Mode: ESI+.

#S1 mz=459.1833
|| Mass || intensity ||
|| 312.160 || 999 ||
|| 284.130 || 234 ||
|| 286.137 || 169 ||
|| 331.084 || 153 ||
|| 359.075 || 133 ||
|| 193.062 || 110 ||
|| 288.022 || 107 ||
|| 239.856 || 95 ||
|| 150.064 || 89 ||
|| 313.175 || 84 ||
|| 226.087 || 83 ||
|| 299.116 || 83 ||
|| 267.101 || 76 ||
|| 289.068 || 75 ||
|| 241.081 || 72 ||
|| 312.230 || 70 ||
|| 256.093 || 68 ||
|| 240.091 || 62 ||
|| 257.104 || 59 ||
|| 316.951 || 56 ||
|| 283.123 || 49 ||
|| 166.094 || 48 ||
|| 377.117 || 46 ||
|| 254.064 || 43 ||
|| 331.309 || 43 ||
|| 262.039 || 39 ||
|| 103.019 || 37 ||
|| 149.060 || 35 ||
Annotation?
Best ion formula, uncertain: C21H27N6O4S+. This scan alone may not settle the call. Observed at 14.6 min.
Peak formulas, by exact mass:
313.175: C19H25N2S+
289.068: C11H9N6O4+
286.137: C16H20N3S+
284.130: C17H18NO3+
254.064: C15H12NOS+
241.081: C14H13N2S+
240.091: C9H14N5OS+
193.062: C9H9N2O3+
Candidates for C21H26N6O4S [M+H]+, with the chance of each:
CCCc1nc(C)c2c(=O)[nH]c(-c3cc(S(=O)(=O)N4C=CNCC4)ccc3OCC)nn12 (in silico): 0.11
something else: 0.89

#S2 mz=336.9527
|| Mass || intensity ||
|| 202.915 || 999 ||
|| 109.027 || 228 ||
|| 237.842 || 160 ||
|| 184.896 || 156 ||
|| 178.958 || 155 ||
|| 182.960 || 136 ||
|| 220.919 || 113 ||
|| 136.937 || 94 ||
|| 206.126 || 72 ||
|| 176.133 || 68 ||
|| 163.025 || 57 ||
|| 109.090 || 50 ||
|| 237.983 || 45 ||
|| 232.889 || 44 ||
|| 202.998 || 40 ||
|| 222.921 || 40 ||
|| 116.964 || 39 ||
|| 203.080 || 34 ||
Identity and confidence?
Reads as inorganic or metal-containing ion. Observed at 2.5 min.

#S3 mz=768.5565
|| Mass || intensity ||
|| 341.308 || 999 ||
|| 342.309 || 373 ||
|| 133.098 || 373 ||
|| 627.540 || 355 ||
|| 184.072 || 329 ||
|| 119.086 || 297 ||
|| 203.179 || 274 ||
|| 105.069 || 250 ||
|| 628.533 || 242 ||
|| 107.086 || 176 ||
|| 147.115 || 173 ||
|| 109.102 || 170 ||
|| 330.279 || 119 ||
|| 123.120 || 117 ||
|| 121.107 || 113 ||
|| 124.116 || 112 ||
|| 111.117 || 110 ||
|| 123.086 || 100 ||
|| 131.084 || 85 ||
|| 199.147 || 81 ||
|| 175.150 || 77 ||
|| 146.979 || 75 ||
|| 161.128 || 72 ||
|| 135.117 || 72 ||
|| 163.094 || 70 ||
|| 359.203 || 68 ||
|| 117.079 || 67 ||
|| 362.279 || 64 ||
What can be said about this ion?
The ion is C43H79NO8P+. Observed at 37.6 min.

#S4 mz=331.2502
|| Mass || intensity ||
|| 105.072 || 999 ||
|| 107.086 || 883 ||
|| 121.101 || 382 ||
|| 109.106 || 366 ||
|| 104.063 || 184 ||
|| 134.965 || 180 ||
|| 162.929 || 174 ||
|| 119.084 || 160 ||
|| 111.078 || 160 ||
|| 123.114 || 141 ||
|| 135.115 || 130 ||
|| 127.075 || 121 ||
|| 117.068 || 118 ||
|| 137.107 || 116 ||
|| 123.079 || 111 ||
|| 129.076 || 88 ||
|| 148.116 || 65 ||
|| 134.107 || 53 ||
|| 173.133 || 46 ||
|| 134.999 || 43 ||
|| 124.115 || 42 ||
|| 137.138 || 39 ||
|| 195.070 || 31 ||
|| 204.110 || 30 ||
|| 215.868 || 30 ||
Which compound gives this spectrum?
Best ion formula, uncertain: C18H35O5+. This scan alone may not settle the call. Much of the strong signal is not assigned to this ion. Observed at 21.8 min.

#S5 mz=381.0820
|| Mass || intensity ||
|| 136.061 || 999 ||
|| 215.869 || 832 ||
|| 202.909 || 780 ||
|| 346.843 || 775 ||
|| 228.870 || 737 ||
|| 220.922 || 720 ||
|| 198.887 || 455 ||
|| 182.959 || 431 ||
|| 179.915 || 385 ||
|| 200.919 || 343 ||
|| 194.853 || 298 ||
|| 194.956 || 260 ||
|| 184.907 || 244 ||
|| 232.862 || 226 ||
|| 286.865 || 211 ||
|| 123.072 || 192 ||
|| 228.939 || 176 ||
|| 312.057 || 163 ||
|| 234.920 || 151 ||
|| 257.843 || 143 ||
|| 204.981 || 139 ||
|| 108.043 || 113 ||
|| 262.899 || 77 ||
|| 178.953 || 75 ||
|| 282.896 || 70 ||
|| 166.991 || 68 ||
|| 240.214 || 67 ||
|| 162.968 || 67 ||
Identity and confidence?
Reads as inorganic or metal-containing ion. Observed at 4.0 min.

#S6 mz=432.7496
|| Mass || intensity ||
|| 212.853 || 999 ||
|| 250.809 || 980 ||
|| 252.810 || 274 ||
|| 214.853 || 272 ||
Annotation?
Reads as inorganic or metal-containing ion. Observed at 2.0 min.

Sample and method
Listed for the study as a whole: mouse, rat, dog, Homo sapiens
Mass spectrometer: 6530 QTOF
This injection: material: liver microsomes; time: 4 hours
Data set: sildenafil 5 species in vitro 4 hours data.
